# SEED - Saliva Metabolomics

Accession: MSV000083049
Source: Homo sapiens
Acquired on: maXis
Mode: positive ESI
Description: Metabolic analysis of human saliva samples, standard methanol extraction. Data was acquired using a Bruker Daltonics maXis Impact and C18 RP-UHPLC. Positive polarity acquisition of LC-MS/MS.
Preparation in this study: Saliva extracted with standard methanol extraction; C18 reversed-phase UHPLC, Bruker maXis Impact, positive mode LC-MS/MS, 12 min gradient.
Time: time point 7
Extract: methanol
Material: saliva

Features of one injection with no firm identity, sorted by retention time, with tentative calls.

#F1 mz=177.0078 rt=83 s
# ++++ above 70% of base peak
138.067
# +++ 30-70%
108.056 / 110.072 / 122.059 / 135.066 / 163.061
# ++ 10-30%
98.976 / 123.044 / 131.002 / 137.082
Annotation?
Losses from the precursor: CH2O2 to 131.002.

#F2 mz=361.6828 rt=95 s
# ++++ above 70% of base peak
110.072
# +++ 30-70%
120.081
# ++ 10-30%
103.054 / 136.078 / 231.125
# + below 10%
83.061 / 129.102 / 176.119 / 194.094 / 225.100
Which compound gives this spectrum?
Small ions: 120.081 C8H10N+, 83.061 C4H7N2+.

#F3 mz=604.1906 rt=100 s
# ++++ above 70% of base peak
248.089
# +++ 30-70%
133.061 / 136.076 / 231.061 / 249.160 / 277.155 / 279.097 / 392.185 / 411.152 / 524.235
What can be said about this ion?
Losses from the precursor: SO3 to 524.235.

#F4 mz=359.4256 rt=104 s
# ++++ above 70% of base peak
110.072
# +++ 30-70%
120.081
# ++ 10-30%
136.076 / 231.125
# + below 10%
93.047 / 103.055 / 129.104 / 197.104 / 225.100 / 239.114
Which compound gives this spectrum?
Small ions: 129.104 C6H13N2O+, 103.055 C8H7+.

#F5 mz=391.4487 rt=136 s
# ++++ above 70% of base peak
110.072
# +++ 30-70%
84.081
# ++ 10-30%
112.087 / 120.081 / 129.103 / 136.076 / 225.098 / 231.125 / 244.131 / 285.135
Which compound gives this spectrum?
Small ions: 120.081 C8H10N+, 84.081 C5H10N+.

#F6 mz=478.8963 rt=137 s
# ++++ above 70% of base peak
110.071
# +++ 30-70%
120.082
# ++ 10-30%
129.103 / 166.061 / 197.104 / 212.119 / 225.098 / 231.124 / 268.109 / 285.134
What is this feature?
Small ions: 120.082 C8H10N+.

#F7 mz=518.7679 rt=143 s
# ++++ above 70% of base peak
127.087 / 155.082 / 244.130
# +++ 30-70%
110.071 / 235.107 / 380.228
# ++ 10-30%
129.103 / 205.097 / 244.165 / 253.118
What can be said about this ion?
Unknown.

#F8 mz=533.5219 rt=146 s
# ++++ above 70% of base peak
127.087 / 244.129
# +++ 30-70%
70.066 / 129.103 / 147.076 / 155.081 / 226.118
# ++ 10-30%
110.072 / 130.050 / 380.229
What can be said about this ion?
Small ions: 147.076 C5H11N2O3+, 130.050 C5H8NO3+, 70.066 C4H8N+.

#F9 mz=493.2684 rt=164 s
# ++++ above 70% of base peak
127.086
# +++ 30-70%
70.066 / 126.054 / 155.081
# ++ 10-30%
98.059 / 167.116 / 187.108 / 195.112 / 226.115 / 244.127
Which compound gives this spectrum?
Small ions: 70.066 C4H8N+.

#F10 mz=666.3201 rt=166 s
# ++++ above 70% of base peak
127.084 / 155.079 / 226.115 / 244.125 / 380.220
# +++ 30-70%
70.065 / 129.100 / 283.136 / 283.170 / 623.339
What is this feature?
Small ions: 70.065 C4H8N+.

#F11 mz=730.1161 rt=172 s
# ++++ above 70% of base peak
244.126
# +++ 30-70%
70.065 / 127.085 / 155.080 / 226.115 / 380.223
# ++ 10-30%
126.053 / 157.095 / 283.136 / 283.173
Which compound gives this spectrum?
Small ions: 70.065 C4H8N+.

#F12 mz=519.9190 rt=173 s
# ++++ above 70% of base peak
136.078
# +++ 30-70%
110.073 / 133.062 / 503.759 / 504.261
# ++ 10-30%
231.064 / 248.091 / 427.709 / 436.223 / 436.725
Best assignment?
Unassigned.

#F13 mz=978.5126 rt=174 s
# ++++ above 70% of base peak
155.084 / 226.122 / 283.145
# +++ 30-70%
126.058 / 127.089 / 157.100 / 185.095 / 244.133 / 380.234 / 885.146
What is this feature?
Small ions: 127.089 C6H11N2O+.

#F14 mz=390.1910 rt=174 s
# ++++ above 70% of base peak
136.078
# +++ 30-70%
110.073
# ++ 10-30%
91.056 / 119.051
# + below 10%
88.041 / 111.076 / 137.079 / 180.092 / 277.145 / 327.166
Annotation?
Small ions: 88.041 C3H6NO2+.

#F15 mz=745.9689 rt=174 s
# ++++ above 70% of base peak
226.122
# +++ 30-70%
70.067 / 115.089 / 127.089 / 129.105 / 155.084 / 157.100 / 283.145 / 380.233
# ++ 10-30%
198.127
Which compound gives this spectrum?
Small ions: 70.067 C4H8N+.

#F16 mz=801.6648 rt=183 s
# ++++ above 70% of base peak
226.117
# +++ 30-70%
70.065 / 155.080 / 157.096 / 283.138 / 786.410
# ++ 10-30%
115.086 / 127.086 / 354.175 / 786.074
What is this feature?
Small ions: 115.086 C5H11N2O+, 70.065 C4H8N+.

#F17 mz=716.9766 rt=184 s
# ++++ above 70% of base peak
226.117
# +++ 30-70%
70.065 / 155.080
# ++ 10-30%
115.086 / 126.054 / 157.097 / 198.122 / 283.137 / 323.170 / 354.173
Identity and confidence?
Small ions: 115.086 C5H11N2O+, 70.065 C4H8N+.

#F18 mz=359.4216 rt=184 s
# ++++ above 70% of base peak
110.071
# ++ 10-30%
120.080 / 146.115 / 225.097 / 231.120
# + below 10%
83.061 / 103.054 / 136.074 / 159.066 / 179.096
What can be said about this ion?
Small ions: 83.061 C4H7N2+.

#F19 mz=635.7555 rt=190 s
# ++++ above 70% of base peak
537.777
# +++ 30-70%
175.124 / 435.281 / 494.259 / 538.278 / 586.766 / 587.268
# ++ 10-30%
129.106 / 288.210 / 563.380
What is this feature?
Losses from the precursor: H3PO4 to 537.777.

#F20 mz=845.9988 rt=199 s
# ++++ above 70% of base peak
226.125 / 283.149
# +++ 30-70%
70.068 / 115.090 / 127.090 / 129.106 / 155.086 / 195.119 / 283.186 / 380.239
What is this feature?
Small ions: 155.086 C12H11+.

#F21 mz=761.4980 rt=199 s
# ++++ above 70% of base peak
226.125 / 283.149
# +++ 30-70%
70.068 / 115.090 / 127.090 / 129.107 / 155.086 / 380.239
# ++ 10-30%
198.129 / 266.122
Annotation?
Small ions: 155.086 C12H11+.

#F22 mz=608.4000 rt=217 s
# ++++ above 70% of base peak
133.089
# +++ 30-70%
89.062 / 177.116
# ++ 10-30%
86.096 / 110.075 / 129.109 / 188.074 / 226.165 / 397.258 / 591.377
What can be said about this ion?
Losses from the precursor: NH3 to 591.377. Small ions: 86.096 C5H12N+.

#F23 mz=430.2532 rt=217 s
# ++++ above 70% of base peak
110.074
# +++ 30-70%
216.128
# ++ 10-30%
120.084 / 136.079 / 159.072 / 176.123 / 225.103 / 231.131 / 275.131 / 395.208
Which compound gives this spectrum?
Formula candidates: C24H36N3O2S+ 0.11.

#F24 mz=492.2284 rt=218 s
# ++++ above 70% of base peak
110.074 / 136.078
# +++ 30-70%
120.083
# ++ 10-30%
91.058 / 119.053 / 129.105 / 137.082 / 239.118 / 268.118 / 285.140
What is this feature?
Unassigned.

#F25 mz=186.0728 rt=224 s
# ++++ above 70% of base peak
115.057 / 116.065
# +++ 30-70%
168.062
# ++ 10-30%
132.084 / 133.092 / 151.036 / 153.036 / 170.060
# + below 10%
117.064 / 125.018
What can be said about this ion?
Losses from the precursor: H2O to 168.062, H2O + NH3 to 151.036.

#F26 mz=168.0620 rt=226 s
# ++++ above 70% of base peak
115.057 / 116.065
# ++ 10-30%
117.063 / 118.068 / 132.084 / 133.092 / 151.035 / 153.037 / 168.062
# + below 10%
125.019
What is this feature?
Losses from the precursor: NH3 to 151.035, HCl to 132.084.

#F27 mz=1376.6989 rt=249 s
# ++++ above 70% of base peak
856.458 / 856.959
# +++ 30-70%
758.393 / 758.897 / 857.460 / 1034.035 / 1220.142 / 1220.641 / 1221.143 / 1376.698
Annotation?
Not annotated.

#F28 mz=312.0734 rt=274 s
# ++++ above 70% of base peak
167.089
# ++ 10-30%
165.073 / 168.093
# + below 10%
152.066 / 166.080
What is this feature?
Formula candidates: C14H18NO3S2+ 0.69. If right, neutral C14H17NO3S2, [M+H]+. Assuming C14H18NO3S2+: fragment formulas: 167.089 C10H15S+, 165.073 C10H13S+.

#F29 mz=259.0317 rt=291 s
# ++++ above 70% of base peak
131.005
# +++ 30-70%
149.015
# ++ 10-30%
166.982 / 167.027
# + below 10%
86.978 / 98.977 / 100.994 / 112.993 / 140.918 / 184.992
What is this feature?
Formula candidates: C10H12ClN2O2S+ 0.27.

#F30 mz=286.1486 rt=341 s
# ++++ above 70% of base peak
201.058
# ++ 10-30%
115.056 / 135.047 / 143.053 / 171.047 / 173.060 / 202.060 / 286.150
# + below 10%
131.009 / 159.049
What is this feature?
Formula candidates: C14H24NO3S+ 0.62. If right, neutral C14H23NO3S, [M+H]+. Assuming C14H24NO3S+: main product ions: 201.058 C9H13O3S+, 171.047 C8H11O2S+, 159.049 C7H11O2S+, 143.053 C7H11OS+, 135.047 C5H11O2S+, 115.056 C9H7+.
